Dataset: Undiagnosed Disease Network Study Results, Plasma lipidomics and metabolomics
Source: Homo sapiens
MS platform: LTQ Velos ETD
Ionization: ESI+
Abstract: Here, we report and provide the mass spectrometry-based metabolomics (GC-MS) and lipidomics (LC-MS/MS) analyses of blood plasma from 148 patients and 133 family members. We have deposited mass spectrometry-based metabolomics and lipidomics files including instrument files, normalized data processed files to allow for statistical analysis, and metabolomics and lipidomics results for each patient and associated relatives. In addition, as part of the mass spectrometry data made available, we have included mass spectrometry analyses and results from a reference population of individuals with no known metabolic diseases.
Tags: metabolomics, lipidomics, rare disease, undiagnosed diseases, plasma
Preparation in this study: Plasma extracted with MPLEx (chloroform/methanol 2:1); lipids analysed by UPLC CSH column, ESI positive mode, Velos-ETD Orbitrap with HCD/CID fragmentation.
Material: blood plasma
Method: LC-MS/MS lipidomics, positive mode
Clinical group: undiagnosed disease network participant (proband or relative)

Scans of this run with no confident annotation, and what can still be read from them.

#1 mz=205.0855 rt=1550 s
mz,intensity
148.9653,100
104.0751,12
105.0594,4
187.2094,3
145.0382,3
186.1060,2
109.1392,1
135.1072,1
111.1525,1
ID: Composition C12H13O3+; not identified further. This scan alone may not settle the call. Some main peaks are unassigned, so the spectrum may be mixed.

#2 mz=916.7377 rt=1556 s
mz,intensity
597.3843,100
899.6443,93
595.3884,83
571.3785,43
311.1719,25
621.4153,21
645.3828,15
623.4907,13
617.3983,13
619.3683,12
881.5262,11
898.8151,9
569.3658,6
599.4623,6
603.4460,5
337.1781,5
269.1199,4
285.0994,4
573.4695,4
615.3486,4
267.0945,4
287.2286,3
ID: Best ion formula, uncertain: C59H98NO6+. Some main peaks are unassigned, so the spectrum may be mixed.

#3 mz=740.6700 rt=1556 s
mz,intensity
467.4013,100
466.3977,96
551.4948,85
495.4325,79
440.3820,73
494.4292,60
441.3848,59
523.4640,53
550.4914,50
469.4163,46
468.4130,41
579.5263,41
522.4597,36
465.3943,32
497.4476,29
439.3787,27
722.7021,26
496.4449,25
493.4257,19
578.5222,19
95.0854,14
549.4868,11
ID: By mass alone: 95.0854 C7H11+. No formula scored well. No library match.

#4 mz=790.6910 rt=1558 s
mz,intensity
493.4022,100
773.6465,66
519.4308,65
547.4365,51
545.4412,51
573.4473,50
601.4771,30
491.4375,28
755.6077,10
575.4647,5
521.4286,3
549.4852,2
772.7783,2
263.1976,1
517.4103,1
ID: Best ion formula, uncertain: C49H92NO6+.

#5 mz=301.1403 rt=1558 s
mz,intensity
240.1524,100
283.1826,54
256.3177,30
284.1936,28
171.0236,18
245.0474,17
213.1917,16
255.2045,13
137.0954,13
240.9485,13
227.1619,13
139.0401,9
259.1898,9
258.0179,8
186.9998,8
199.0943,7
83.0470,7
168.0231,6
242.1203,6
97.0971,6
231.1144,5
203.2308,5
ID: Best ion formula, uncertain: C16H22NaO4+. This scan alone may not settle the call.

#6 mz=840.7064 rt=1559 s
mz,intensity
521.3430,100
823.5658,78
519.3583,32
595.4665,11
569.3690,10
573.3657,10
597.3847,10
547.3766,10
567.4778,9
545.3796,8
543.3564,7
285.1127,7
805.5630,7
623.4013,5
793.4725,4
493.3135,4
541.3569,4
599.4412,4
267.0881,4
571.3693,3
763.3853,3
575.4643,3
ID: Best ion formula, uncertain: C53H94NO6+. Some main peaks are unassigned, so the spectrum may be mixed.

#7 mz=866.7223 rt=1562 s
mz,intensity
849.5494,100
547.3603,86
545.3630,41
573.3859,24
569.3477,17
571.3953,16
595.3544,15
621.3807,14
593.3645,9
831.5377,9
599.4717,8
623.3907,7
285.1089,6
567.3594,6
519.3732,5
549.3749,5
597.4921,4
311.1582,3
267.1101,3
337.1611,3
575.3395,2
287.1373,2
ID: Best ion formula, uncertain: C55H96NO6+. Some main peaks are unassigned, so the spectrum may be mixed.

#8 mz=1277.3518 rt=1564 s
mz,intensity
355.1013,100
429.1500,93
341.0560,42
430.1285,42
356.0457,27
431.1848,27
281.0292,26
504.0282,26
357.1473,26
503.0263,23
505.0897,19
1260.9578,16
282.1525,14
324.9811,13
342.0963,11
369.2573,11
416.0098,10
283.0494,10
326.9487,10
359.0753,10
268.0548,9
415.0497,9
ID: Likely siloxane background ion. This scan alone may not settle the call. Confidence 0.93.

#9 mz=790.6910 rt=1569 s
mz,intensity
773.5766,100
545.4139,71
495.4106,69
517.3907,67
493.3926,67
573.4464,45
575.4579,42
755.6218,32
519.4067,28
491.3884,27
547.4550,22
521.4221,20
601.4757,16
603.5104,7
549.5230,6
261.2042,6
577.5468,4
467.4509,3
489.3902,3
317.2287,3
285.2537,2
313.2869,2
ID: Composition C49H92NO6+; not identified further. This scan alone may not settle the call. Some main peaks are unassigned, so the spectrum may be mixed.

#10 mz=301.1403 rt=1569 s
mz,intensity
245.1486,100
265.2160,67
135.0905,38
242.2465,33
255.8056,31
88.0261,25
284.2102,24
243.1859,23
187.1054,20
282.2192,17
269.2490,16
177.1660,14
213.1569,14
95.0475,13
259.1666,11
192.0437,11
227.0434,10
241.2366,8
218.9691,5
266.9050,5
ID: Best ion formula, uncertain: C16H22NaO4+. This scan alone may not settle the call.

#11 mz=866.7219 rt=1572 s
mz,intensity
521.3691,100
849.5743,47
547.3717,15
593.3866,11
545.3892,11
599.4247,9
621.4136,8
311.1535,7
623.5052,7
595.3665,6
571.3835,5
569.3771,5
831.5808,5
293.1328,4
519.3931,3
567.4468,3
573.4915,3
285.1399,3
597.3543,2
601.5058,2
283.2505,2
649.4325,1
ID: Best ion formula, uncertain: C55H96NO6+. Class: Glycerolipids. Confidence 0.83.
Annotated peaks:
  623.5052 C41H67O4+
  521.3691 C30H51NO6+•

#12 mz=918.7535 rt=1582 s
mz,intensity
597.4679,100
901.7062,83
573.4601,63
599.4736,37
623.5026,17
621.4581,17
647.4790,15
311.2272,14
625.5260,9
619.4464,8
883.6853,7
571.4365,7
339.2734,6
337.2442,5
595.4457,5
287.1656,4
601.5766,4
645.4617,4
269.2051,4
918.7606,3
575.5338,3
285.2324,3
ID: Best ion formula, uncertain: C59H100NO6+. Some main peaks are unassigned, so the spectrum may be mixed.

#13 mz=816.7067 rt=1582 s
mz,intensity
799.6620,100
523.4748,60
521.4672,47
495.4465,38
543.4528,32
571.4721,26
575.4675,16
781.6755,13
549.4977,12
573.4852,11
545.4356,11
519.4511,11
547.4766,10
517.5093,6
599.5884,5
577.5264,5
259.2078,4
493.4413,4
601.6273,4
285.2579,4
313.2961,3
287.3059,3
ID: Composition C51H94NO6+; not identified further.

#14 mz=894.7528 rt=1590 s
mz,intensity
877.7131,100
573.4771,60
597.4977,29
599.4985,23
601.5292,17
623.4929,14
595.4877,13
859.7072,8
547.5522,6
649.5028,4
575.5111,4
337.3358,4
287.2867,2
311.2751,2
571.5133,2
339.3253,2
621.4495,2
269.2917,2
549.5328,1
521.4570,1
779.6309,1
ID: Composition C57H100NO6+; not identified further.

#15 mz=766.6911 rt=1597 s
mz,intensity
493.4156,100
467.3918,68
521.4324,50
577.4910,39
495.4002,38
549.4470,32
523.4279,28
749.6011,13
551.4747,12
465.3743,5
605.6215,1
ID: Best ion formula, uncertain: C47H92NO6+. Some main peaks are unassigned, so the spectrum may be mixed.

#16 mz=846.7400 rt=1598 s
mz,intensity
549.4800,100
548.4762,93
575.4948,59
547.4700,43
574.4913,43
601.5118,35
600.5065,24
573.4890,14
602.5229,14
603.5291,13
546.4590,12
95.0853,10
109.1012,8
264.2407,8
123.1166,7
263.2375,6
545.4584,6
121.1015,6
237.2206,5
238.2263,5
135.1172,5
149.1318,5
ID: Best ion formula, uncertain: C53H98NO6+. The selected precursor is its M+2 isotope peak.

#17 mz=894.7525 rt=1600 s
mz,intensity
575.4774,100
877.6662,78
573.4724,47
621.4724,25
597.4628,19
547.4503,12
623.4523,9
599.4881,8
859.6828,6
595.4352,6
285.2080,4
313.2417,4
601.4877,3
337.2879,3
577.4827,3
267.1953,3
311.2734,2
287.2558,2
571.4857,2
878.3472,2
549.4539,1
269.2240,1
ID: Best ion formula, uncertain: C57H100NO6+.

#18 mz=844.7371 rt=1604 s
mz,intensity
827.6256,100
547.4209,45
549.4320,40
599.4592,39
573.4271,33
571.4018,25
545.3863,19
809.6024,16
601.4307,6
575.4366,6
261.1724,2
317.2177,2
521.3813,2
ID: Best ion formula, uncertain: C53H98NO6+. Some main peaks are unassigned, so the spectrum may be mixed.

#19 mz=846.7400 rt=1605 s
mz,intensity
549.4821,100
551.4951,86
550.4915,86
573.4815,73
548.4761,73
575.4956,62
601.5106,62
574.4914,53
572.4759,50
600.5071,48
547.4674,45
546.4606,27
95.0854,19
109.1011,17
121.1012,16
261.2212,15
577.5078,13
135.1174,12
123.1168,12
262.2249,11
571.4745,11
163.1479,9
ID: Best ion formula, uncertain: C53H98NO6+. The selected precursor is its M+2 isotope peak.

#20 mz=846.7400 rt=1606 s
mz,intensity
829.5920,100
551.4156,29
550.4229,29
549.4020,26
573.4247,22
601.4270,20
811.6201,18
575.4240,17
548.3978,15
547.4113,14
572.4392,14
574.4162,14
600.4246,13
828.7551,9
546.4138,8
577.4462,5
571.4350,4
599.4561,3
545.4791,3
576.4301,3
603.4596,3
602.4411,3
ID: Best ion formula, uncertain: C53H98NO6+. The selected precursor is its M+2 isotope peak.

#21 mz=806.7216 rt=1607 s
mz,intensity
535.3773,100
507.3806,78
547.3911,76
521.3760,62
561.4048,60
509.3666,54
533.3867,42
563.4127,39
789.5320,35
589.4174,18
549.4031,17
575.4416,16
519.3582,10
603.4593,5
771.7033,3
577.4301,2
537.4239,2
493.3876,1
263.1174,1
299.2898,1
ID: Composition C50H96NO6+; not identified further. This scan alone may not settle the call. Some main peaks are unassigned, so the spectrum may be mixed.

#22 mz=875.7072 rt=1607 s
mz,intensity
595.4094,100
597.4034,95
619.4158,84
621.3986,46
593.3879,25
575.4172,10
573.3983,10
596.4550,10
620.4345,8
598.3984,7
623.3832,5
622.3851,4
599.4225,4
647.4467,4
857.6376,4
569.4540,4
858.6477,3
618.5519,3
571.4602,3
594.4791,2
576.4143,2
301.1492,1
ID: Composition C55H96NaO6+; not identified further. This scan alone may not settle the call. Some main peaks are unassigned, so the spectrum may be mixed.
